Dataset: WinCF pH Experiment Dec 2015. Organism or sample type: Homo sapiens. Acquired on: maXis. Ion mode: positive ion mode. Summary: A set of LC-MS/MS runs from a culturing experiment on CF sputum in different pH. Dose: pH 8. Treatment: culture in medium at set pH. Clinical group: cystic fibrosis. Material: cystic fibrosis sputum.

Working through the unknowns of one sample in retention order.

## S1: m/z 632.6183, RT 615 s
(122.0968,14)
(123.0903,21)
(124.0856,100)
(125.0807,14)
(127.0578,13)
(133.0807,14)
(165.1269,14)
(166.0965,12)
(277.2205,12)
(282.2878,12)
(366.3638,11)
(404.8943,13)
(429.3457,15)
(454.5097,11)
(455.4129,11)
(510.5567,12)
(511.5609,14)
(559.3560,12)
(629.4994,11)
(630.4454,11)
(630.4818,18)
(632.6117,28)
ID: By mass alone: 122.0968 C8H12N+. No formula scored well. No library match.

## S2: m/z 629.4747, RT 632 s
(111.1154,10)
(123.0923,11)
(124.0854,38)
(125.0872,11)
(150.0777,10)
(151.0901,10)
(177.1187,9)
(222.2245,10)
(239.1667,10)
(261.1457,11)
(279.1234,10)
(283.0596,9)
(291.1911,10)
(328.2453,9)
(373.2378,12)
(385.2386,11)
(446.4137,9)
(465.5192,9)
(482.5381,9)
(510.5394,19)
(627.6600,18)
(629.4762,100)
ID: By mass alone: 123.0923 C7H11N2+, 111.1154 C8H15+. No formula scored well. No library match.

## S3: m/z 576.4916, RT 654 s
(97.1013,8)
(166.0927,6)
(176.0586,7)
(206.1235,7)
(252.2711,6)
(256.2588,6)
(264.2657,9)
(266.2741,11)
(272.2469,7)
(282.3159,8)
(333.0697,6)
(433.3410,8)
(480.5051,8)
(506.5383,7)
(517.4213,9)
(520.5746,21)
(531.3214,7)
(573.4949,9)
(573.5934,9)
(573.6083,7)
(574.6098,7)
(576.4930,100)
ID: Ion formula probably C34H67NNaO4+. Another ion of the same compound would help confirm this.

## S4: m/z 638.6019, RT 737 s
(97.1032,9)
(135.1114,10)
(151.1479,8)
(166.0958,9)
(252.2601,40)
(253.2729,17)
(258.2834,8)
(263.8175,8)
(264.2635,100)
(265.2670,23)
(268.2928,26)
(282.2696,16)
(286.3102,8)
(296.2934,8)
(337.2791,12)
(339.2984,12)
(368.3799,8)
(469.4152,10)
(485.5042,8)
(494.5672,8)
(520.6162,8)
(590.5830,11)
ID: Ion formula probably C40H80NO4+. Much of the strong signal is not assigned to this ion.

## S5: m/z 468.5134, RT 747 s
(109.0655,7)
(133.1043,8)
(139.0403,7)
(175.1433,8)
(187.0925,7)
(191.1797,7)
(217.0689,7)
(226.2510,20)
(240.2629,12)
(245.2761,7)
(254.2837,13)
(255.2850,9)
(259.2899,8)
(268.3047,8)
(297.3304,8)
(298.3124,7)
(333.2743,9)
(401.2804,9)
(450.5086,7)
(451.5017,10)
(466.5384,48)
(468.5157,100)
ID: By mass alone: 109.0655 C7H9O+. No formula scored well. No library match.
